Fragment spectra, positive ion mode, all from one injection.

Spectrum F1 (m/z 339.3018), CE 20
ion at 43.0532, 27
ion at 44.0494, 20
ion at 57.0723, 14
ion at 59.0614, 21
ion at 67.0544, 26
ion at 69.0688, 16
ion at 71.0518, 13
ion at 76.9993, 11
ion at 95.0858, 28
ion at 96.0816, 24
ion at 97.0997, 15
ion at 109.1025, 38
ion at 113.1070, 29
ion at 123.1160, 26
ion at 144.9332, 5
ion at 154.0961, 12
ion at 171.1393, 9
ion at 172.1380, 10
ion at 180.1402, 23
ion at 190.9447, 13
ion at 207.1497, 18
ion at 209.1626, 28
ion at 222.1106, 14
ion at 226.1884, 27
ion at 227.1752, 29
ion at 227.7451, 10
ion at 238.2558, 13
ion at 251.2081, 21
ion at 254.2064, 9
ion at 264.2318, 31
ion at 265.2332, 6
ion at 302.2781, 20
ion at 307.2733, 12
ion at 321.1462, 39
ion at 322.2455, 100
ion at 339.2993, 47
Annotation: Ion formula probably C20H39N2O2+. Another ion of the same compound would help confirm this. Estimated probability 0.56. Retention time: 3.4 min.
Peaks: m/z 43.0532 C3H7+; m/z 44.0494 C2H6N+; m/z 59.0614 C2H7N2+; m/z 67.0544 C5H7+; m/z 69.0688 C5H9+; m/z 95.0858 C7H11+; m/z 96.0816 C6H10N+; m/z 97.0997 C7H13+; m/z 109.1025 C8H13+; m/z 113.1070 C6H13N2+; m/z 123.1160 C9H15+; m/z 171.1393 C10H19O2+; m/z 209.1626 C12H21N2O+; m/z 227.1752 C12H23N2O2+; m/z 264.2318 C17H30NO+ (loss of C3H9NO); m/z 307.2733 C19H35N2O+ (loss of CH4O); m/z 339.2993 C20H39N2O2+ precursor

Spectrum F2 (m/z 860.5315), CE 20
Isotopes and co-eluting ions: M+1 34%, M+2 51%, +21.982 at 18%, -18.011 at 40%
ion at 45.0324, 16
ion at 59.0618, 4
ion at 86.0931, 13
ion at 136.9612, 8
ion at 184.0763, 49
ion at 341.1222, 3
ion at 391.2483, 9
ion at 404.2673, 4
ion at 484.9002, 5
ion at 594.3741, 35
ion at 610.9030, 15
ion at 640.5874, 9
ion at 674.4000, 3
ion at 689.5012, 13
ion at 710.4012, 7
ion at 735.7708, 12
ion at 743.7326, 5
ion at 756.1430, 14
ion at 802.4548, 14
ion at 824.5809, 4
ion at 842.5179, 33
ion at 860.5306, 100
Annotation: Neutral losses: H2O to 842.5179. By mass alone: 59.0618 C2H7N2+, 45.0324 C2H5O+. No formula scored well. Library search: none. Retention time: 3.4 min.

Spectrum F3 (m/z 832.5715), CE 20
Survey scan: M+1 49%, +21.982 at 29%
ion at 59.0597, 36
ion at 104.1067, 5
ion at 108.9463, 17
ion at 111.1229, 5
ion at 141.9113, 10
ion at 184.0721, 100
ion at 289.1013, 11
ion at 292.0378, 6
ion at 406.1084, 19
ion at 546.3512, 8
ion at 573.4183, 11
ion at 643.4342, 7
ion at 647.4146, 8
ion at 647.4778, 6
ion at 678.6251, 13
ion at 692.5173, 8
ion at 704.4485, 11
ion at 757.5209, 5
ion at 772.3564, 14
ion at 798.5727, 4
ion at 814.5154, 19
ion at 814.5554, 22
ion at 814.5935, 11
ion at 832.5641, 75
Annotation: Neutral losses: H2O to 814.5554. By mass alone: 104.1067 C5H14NO+, 59.0597 C2H7N2+. No formula scored well. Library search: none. Retention time: 3.5 min.

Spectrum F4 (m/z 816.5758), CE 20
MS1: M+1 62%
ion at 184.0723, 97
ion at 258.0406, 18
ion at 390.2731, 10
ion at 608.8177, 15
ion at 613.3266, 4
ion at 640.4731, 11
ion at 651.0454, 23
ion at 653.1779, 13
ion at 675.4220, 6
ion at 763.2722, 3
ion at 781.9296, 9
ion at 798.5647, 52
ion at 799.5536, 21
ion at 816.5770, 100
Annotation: Neutral losses: NH3 to 799.5536, H2O to 798.5647. No formula scored well. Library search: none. Retention time: 3.5 min.

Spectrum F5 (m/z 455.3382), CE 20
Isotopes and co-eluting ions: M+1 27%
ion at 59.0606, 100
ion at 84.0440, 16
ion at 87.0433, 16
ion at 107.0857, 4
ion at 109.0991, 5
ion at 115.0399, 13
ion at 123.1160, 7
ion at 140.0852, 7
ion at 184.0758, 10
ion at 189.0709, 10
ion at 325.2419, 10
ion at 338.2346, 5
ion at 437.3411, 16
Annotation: By mass alone: 87.0433 C4H7O2+, 59.0606 C2H7N2+. Tentative formulas, best first: C27H43N4O2+, score 0.16. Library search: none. Retention time: 3.5 min.

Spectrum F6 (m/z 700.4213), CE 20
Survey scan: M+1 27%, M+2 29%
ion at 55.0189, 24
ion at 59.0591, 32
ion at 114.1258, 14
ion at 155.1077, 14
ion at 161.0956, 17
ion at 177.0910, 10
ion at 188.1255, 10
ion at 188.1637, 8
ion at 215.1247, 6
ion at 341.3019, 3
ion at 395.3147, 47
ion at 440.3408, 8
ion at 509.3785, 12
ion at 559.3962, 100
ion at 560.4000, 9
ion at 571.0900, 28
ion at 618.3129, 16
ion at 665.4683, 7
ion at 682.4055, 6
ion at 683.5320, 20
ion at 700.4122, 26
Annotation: Neutral losses: C2H8NO4P to 559.3962. By mass alone: 114.1258 C7H16N+, 59.0591 C2H7N2+, 55.0189 C3H3O+. No formula scored well. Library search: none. Retention time: 3.5 min.

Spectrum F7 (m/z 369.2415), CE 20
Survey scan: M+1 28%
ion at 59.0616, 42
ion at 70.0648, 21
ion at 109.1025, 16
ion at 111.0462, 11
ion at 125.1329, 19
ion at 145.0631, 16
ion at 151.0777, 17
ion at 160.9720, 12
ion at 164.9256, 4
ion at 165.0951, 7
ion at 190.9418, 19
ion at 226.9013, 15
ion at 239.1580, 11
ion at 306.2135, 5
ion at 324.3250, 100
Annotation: By mass alone: 125.1329 C9H17+, 109.1025 C8H13+, 70.0648 C4H8N+, 59.0616 C2H7N2+. No formula scored well. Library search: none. Retention time: 3.6 min.

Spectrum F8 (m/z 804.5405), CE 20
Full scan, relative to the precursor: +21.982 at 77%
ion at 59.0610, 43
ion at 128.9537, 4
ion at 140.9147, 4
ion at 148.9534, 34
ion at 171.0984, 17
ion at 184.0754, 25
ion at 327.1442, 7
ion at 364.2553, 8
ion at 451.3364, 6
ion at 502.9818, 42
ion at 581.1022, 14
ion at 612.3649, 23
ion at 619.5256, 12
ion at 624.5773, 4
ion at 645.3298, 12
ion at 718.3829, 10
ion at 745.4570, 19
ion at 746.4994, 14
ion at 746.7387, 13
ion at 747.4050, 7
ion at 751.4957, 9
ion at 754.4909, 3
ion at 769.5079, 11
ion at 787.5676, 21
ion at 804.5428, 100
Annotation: Neutral losses: H2O + NH3 to 769.5079. By mass alone: 59.0610 C2H7N2+. No formula scored well. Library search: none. Retention time: 3.7 min.

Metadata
Organism listed for the study: Mesocricetus auratus
Mass spectrometer: Agilent 6545 QTOF
Sample metadata: chromatography: Reversed phase; Agilent InfinityLab Poroshell 120 EC-C18 (100 x 3mm,2.7um); material: Brain
Title: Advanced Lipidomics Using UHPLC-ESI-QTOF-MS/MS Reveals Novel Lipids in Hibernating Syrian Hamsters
